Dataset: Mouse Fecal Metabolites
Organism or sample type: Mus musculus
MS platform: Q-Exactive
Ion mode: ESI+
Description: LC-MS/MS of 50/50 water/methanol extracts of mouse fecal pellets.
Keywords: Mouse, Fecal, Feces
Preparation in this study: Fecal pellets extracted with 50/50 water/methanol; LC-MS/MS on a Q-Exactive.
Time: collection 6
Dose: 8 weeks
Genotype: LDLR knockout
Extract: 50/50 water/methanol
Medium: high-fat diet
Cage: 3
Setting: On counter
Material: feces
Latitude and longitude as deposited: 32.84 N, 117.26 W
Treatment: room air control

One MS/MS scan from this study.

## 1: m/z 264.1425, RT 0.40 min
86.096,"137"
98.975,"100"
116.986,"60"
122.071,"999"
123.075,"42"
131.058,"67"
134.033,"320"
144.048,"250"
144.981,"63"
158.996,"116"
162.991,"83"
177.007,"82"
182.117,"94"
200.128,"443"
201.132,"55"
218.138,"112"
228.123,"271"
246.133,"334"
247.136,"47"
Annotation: Ion formula C11H22NO6+; adduct and structure open. This scan alone may not settle the call.
